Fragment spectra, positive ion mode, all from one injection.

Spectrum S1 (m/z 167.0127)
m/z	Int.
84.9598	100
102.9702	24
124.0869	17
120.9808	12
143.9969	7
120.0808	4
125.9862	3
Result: Probably not a sample metabolite as such: calcium adduct ion, CaC5H7N2O2+. RT 4.5 min.

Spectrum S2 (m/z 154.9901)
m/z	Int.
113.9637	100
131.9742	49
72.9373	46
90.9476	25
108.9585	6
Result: Likely inorganic or metal-containing ion. RT 4.5 min.

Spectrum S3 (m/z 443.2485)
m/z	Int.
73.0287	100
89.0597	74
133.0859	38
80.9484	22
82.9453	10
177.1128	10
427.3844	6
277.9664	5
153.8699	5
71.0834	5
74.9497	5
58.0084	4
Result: C19H39O11+; most likely C19H38O11 as [M+H]+. No structure assigned. RT 4.5 min.
Ranked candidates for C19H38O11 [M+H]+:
  O=COCCOCCOCCOCCOCCOCCOCCOCCOCCO (in silico) 0.17
  O=C(O)CCOCCOCCOCCOCCOCCOCCOCCOCCO 0.05
  other 0.78
Annotated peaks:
  177.1128 C8H17O4+
  89.0597 C4H9O2+
  73.0287 C3H5O2+

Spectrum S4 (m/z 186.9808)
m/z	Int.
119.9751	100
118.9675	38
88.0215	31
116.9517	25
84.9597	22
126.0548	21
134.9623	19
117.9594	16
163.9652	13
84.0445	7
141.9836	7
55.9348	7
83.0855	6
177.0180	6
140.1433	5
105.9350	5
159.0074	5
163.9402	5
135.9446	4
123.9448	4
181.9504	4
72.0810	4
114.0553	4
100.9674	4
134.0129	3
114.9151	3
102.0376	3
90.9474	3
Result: Likely inorganic or metal-containing ion. RT 4.5 min.

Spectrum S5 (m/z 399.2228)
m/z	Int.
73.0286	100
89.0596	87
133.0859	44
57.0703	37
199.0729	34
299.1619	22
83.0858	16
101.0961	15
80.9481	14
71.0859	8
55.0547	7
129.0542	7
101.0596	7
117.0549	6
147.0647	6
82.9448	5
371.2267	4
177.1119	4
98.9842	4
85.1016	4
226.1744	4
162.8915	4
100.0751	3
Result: C17H35O10+; most likely C17H34O10 as [M+H]+. No structure assigned. RT 4.5 min.
Ranked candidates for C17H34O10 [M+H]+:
  O=COCCOCCOCCOCCOCCOCCOCCOCCO (in silico) 0.17
  O=C(O)CCOCCOCCOCCOCCOCCOCCOCCO 0.15
  other 0.68
Annotated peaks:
  371.2267 C16H35O9+
  177.1119 C8H17O4+
  147.0647 C6H11O4+
  129.0542 C6H9O3+
  117.0549 C5H9O3+
  101.0961 C6H13O+
  101.0596 C5H9O2+
  89.0596 C4H9O2+
  83.0858 C6H11+
  73.0286 C3H5O2+
  71.0859 C5H11+
  57.0703 C4H9+
  55.0547 C4H7+

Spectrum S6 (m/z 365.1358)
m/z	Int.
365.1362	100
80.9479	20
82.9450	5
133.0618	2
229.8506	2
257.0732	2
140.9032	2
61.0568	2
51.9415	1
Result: The ion is C20H22NaO5+. This ion alone may not settle the call. RT 4.5 min.

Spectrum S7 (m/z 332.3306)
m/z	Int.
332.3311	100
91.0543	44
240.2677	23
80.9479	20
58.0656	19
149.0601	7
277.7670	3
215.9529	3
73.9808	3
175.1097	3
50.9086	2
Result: [M]+ of C23H42N; probably Benzyl-dimethyl-tetradecylammonium, CCCCCCCCCCCCCC[N+](C)(C)Cc1ccccc1 or a near isomer. RT 4.5 min.
Ranked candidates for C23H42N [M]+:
  Benzyl-dimethyl-tetradecylammonium, CCCCCCCCCCCCCC[N+](C)(C)Cc1ccccc1 0.82
  other 0.18
Annotated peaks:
  332.3311 precursor
  240.2677 C16H34N+
  91.0543 C7H7+
  58.0656 C3H8N+

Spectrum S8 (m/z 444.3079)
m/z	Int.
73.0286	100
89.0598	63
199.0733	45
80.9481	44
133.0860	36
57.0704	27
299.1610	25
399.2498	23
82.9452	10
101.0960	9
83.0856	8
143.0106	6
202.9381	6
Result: Losses from the precursor: C2H7N to 399.2498. Low-mass fragments fit 101.0960 C6H13O+, 89.0598 C4H9O2+, 83.0856 C6H11+, 73.0286 C3H5O2+, 57.0704 C4H9+. Commonly read as 89.0598 (polyethylene glycol unit), though other structures fit. Formula candidates: C20H47NO7P+ (score 0.08, explains 85%). RT 4.5 min.

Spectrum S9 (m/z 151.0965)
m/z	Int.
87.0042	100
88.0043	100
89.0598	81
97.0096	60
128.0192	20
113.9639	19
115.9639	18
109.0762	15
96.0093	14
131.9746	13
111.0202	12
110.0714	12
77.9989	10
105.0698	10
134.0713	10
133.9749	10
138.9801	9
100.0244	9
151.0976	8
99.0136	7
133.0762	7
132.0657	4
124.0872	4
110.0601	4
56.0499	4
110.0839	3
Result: The ion is C6H15O4+. Some main peaks are unassigned, so the spectrum may be mixed. RT 4.6 min.

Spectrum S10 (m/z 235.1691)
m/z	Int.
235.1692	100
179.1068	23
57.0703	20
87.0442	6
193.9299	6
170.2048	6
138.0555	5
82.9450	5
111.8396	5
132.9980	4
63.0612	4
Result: Tentatively 3,5-Ditert-butyl-4-hydroxybenzaldehyde, CC(C)(C)c1cc(C=O)cc(C(C)(C)C)c1O (C15H22O2, [M+H]+). RT 4.6 min.
Ranked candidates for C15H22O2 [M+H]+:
  3,5-Ditert-butyl-4-hydroxybenzaldehyde, CC(C)(C)c1cc(C=O)cc(C(C)(C)C)c1O 0.53
  3,5-Di-tert-butylsalicylaldehyde, CC(C)(C)c1cc(C=O)c(O)c(C(C)(C)C)c1 0.09
  other 0.38
Annotated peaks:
  235.1692 precursor
  179.1068 C11H15O2+
  87.0442 C4H7O2+
  57.0703 C4H9+

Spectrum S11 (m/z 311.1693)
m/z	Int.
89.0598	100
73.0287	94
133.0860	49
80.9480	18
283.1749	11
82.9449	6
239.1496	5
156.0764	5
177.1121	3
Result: Likely O=COCCOCCOCCOCCOCCOCCO (C13H26O8, [M+H]+). Likely class: Carboxylic acids and derivatives. RT 4.6 min.
Ranked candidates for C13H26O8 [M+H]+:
  O=COCCOCCOCCOCCOCCOCCO 0.71
  O=C(O)CCOCCOCCOCCOCCOCCO 0.03
  other 0.26
Annotated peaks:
  283.1749 C12H27O7+
  239.1496 C10H23O6+
  89.0598 C4H9O2+ (piece *CCOCCO)
  73.0287 C3H5O2+

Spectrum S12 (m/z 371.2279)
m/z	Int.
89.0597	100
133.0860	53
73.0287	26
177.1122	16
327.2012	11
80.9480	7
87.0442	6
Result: Tentatively Octaethylene glycol, OCCOCCOCCOCCOCCOCCOCCOCCO (C16H34O9, [M+H]+). RT 4.6 min.
Ranked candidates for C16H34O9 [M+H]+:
  Octaethylene glycol, OCCOCCOCCOCCOCCOCCOCCOCCO 0.66
  other 0.34
Annotated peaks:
  327.2012 C14H31O8+
  177.1122 C8H17O4+
  89.0597 C4H9O2+
  87.0442 C4H7O2+
  73.0287 C3H5O2+

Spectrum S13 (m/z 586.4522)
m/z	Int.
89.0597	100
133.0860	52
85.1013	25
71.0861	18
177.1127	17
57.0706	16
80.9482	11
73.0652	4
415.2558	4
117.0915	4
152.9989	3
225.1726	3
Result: [M+NH4]+ of C29H60O10; a weak lead is CCCCCCCCCCCOCCOCCOCCOCCOCCOCCOCCOCCOCCO or something close to it. Likely class: Organooxygen compounds. RT 4.6 min.
Ranked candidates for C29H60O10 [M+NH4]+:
  CCCCCCCCCCCOCCOCCOCCOCCOCCOCCOCCOCCOCCO 0.53
  other 0.47
Annotated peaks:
  177.1127 C8H17O4+
  89.0597 C4H9O2+
  85.1013 C6H13+
  71.0861 C5H11+
  57.0706 C4H9+

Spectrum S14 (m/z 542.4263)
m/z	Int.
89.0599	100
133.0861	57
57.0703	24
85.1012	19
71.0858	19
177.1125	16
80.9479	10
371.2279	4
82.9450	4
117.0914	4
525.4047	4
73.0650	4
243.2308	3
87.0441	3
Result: [M+NH4]+ of C27H56O9; a weak lead is CCCCCCCCCCCOCCOCCOCCOCCOCCOCCOCCOCCO or something close to it. RT 4.6 min.
Ranked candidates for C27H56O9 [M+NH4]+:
  CCCCCCCCCCCOCCOCCOCCOCCOCCOCCOCCOCCO 0.60
  other 0.40
Annotated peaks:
  371.2279 C16H35O9+
  177.1125 C8H17O4+
  89.0599 C4H9O2+
  85.1012 C6H13+
  71.0858 C5H11+
  57.0703 C4H9+

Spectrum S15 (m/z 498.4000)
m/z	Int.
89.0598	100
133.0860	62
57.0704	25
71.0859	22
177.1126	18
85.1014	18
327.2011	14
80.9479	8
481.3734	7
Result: [M+NH4]+ of C25H52O8; a weak lead is CCCCCCCCCCCOCCOCCOCCOCCOCCOCCOCCO or something close to it. RT 4.7 min.
Ranked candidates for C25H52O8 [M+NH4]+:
  CCCCCCCCCCCOCCOCCOCCOCCOCCOCCOCCO 0.70
  other 0.30
Annotated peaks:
  481.3734 C25H53O8+
  327.2011 C14H31O8+
  177.1126 C8H17O4+
  89.0598 C4H9O2+
  85.1014 C6H13+
  71.0859 C5H11+
  57.0704 C4H9+

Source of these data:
MS platform: Q Exactive
Run type: blank
Method: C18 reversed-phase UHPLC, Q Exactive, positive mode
Project: EMP 500 Metabolomics
Repository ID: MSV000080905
